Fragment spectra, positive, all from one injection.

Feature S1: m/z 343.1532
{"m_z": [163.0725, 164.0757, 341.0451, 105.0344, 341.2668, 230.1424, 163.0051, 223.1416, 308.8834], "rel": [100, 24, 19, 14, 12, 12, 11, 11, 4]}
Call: Best ion formula, uncertain: C20H23O5+. A better scan would help confirm this. Much of the strong signal is not assigned to this ion. Elutes at 8.2 min.

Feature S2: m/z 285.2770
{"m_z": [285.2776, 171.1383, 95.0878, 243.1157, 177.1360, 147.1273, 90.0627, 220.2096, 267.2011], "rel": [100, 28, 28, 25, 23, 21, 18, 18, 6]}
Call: Best ion formula, uncertain: C18H37O2+. A better scan would help confirm this. Elutes at 8.2 min.

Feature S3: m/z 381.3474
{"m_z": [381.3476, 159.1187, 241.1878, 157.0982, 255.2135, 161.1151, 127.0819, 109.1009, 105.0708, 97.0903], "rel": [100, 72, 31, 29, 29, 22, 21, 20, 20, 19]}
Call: Best ion formula, uncertain: C28H45+. A better scan would help confirm this. Much of the strong signal is not assigned to this ion. Elutes at 8.2 min.

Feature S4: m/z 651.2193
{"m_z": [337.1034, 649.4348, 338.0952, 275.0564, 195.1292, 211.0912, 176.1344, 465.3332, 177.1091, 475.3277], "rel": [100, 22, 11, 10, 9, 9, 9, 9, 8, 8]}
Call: Best ion formula, uncertain: C36H36NaO10+. A better scan would help confirm this. (p = 0.80). Elutes at 8.3 min.
Fragment ions: 275.0564 = C14H11O6+

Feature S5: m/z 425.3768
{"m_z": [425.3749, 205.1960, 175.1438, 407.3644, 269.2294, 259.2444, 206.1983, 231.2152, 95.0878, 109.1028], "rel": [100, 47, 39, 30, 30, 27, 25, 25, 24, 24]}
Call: Ion formula C30H49O+; adduct and structure open. Much of the strong signal is not assigned to this ion. Elutes at 8.3 min.

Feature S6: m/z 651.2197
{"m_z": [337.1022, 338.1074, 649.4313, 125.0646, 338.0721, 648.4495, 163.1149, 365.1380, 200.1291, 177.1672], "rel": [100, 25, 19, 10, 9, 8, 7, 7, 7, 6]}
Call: Best ion formula, uncertain: C36H36NaO10+. A better scan would help confirm this. (p = 0.81). Elutes at 8.3 min.

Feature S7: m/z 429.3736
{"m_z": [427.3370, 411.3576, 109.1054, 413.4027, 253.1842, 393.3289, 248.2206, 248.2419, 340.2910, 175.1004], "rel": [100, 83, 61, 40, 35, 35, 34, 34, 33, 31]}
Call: Best ion formula, uncertain: C29H49O2+. A better scan would help confirm this. Much of the strong signal is not assigned to this ion. Elutes at 8.4 min.

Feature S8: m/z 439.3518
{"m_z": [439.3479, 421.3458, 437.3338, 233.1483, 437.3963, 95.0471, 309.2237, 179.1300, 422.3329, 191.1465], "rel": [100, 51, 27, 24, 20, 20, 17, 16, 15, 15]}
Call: Precursor loses H2O to 421.3458. No formula scored well. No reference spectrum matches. Elutes at 8.4 min.

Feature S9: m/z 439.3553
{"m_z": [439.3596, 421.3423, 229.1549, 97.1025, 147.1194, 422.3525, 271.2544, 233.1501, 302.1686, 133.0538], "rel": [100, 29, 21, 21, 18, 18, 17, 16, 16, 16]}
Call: Best ion formula, uncertain: C30H47O2+. Much of the strong signal is not assigned to this ion. Elutes at 8.4 min.

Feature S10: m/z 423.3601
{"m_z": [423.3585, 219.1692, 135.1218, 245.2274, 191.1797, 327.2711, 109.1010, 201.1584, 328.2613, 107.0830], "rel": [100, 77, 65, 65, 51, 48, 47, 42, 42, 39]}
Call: Best ion formula, uncertain: C30H47O+. A better scan would help confirm this. Much of the strong signal is not assigned to this ion. Elutes at 8.4 min.

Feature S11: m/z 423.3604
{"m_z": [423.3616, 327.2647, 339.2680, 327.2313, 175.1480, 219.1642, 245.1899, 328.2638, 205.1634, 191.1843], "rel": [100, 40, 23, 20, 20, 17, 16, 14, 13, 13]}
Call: Best ion formula, uncertain: C30H47O+. A better scan would help confirm this. Elutes at 8.4 min.

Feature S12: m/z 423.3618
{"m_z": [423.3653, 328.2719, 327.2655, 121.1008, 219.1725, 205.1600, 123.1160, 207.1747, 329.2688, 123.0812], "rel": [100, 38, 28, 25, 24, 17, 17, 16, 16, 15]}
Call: Best ion formula, uncertain: C30H47O+. A better scan would help confirm this. Elutes at 8.5 min.

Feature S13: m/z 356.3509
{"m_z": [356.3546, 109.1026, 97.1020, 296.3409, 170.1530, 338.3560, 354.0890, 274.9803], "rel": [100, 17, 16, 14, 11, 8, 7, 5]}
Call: Best ion formula, uncertain: C22H46NO2+. (p = 0.88). Elutes at 8.5 min.
Fragment ions: 97.1020 = C7H13+ | 109.1026 = C8H13+ | 170.1530 = C10H20NO+ | 356.3546 = C22H46NO2+ precursor

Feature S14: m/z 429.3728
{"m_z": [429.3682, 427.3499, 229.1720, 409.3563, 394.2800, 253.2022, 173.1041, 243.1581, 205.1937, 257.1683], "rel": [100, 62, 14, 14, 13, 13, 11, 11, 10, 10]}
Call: Best ion formula, uncertain: C29H49O2+. Elutes at 8.5 min.

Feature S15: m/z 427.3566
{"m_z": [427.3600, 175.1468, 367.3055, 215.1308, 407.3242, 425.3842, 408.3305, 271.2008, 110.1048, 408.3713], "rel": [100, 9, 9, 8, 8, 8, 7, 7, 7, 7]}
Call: Best ion formula, uncertain: C29H47O2+. A better scan would help confirm this. Elutes at 8.5 min.

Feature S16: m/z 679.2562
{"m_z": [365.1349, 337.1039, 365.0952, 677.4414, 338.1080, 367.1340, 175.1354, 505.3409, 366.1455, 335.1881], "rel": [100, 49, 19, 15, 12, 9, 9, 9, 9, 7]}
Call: No formula scored well. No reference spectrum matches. Elutes at 8.5 min.

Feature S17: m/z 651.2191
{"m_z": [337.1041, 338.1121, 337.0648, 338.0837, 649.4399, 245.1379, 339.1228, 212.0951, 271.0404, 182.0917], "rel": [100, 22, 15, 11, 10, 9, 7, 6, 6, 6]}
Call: Best ion formula, uncertain: C36H36NaO10+. A better scan would help confirm this. (p = 0.89). Elutes at 8.5 min.

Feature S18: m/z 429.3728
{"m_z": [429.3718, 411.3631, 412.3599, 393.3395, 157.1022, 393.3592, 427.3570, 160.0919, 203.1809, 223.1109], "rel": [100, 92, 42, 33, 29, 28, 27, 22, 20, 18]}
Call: Best ion formula, uncertain: C29H49O2+. Much of the strong signal is not assigned to this ion. Elutes at 8.5 min.

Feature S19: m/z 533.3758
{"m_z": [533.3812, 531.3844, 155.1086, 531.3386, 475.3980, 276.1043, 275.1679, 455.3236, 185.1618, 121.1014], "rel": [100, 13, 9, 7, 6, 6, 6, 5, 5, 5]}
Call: Best ion formula, uncertain: C30H54NaO6+. Another ion of the same compound would help confirm this. Elutes at 8.6 min.

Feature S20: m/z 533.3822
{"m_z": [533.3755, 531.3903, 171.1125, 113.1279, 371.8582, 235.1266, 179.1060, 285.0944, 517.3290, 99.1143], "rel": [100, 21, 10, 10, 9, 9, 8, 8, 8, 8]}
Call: Best ion formula, uncertain: C30H54NaO6+. Another ion of the same compound would help confirm this. Elutes at 8.6 min.

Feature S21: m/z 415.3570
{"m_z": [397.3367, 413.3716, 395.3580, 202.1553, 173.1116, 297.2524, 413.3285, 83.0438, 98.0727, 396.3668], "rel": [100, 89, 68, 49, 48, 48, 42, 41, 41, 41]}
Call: Best ion formula, uncertain: C28H47O2+. A better scan would help confirm this. Much of the strong signal is not assigned to this ion. Elutes at 8.6 min.

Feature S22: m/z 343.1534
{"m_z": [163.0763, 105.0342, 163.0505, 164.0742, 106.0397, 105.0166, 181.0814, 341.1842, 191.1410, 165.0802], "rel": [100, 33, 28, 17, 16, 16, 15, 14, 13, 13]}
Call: Tentatively Di(propylene glycol) dibenzoate, CC(COCC(C)OC(=O)c1ccccc1)OC(=O)c1ccccc1 (C20H22O5, [M+H]+). A better scan would help confirm this. (p = 0.67). Elutes at 8.7 min.
Ranked candidates for C20H22O5 [M+H]+: Di(propylene glycol) dibenzoate, CC(COCC(C)OC(=O)c1ccccc1)OC(=O)c1ccccc1 (0.67) | 3-(3-benzoyloxypropoxy)propyl benzoate, O=C(OCCCOCCCOC(=O)c1ccccc1)c1ccccc1 (0.11) | 2-(2-benzoyloxypropoxy)propyl benzoate, CC(COC(=O)c1ccccc1)OCC(C)OC(=O)c1ccccc1 (0.09) | not listed (0.13)
Fragment ions: 105.0166 = C3H5O4+ | 105.0342 = C7H5O+ | 163.0763 = C10H11O2+ | 191.1410 = C13H19O+

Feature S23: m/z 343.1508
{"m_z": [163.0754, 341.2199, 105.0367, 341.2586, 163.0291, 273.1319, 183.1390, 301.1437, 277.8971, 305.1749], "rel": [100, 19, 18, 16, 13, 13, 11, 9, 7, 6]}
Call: Likely Di(propylene glycol) dibenzoate, CC(COCC(C)OC(=O)c1ccccc1)OC(=O)c1ccccc1 (C20H22O5, [M+H]+). (p = 0.76). Elutes at 8.7 min.
Ranked candidates for C20H22O5 [M+H]+: Di(propylene glycol) dibenzoate, CC(COCC(C)OC(=O)c1ccccc1)OC(=O)c1ccccc1 (0.76) | not listed (0.24)
Fragment ions: 163.0754 = C10H11O2+ (*CC(C)OC(=O)c1ccccc1) | 301.1437 = C18H21O4+ (loss of C2H2O)

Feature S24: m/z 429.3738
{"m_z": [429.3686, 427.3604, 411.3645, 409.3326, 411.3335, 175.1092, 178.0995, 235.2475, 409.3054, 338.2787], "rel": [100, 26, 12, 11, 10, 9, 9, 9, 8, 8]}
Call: Best ion formula, uncertain: C29H49O2+. A better scan would help confirm this. Elutes at 8.7 min.

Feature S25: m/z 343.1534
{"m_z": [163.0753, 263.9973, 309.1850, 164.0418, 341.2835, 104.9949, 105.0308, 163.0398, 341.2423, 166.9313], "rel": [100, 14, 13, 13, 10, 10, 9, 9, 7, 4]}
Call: Tentatively Di(propylene glycol) dibenzoate, CC(COCC(C)OC(=O)c1ccccc1)OC(=O)c1ccccc1 (C20H22O5, [M+H]+). Likely class: Benzene and substituted derivatives. A better scan would help confirm this. (p = 0.56). Elutes at 8.8 min.
Ranked candidates for C20H22O5 [M+H]+: Di(propylene glycol) dibenzoate, CC(COCC(C)OC(=O)c1ccccc1)OC(=O)c1ccccc1 (0.56) | 2-(2-benzoyloxypropoxy)propyl benzoate, CC(COC(=O)c1ccccc1)OCC(C)OC(=O)c1ccccc1 (0.10) | 3-(3-benzoyloxypropoxy)propyl benzoate, O=C(OCCCOCCCOC(=O)c1ccccc1)c1ccccc1 (0.09) | 2-(1-benzoyloxypropan-2-yloxy)propyl benzoate, CC(COC(=O)c1ccccc1)OC(C)COC(=O)c1ccccc1 (0.08) | not listed (0.17)
Fragment ions: 163.0398 = C9H7O3+ | 163.0753 = C10H11O2+

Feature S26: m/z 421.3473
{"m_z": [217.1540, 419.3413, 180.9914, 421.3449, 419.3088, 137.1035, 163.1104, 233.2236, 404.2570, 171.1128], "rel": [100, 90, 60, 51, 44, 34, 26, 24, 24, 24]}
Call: Best ion formula, uncertain: C30H45O+. A better scan would help confirm this. Much of the strong signal is not assigned to this ion. Elutes at 8.8 min.

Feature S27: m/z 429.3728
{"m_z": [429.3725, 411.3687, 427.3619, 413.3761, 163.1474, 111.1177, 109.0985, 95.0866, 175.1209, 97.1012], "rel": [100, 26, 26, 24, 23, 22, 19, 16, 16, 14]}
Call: Best ion formula, uncertain: C29H49O2+. Elutes at 8.8 min.

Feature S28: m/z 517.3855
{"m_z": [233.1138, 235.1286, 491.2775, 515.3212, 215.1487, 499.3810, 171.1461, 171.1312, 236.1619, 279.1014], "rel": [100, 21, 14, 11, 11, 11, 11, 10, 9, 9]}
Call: Likely formula C30H54O5 ([M+Na]+, ion C30H54NaO5+). A better scan would help confirm this. (p = 0.82). Elutes at 8.8 min.
Fragment ions: 233.1138 = C12H18NaO3+ | 235.1286 = C12H20NaO3+ | 499.3810 = C30H52NaO4+ (loss of H2O)

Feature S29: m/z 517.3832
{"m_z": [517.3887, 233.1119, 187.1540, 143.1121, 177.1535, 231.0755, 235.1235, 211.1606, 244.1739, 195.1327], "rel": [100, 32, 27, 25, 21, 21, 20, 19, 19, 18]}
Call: Best ion formula, uncertain: C30H54NaO5+. A better scan would help confirm this. Much of the strong signal is not assigned to this ion. Elutes at 8.9 min.

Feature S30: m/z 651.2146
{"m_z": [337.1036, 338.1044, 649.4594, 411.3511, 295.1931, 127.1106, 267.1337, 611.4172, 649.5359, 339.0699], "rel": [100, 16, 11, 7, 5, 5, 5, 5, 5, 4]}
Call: Ion formula C36H36NaO10+; adduct and structure open. A better scan would help confirm this. (p = 0.91). Elutes at 9.0 min.
Fragment ions: 127.1106 = C8H15O+ | 267.1337 = C16H20NaO2+ | 295.1931 = C17H27O4+

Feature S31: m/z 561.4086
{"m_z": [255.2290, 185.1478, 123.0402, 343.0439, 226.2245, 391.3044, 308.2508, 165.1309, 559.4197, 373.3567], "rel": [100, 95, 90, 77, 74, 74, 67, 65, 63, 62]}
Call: No formula scored well. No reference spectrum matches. Elutes at 9.0 min.

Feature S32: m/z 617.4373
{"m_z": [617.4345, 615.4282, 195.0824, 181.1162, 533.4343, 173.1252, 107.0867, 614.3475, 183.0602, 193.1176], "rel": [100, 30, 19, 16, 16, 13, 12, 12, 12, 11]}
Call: By mass alone: 107.0867 C8H11+. No formula scored well. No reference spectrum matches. Elutes at 9.0 min.

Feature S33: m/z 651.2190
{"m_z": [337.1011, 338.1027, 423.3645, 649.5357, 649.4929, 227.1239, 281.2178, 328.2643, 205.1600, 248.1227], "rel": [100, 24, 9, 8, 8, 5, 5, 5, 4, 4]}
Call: Ion formula C36H36NaO10+; adduct and structure open. A better scan would help confirm this. (p = 0.95). Elutes at 9.0 min.
Fragment ions: 205.1600 = C14H21O+ | 227.1239 = C10H20NaO4+

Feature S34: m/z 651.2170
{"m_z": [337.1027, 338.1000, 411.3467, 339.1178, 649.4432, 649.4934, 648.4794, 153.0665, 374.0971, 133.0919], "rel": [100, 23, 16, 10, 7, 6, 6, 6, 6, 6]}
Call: Ion formula C36H36NaO10+; adduct and structure open. A better scan would help confirm this. (p = 0.95). Elutes at 9.1 min.

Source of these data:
Species: Homo sapiens
MS platform: maXis
Preparation in this study: Swabs extracted with 80% methanol containing sulfamethazine, sonicated, incubated, lyophilised; reverse-phase C18 LC-MS/MS on a maXis II QTOF, positive electrospray.
Clinical group: deceased
Treatment: decomposition of donor body outdoors
Extract: 80% methanol
Method: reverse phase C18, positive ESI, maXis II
Material: skin swab
Dataset: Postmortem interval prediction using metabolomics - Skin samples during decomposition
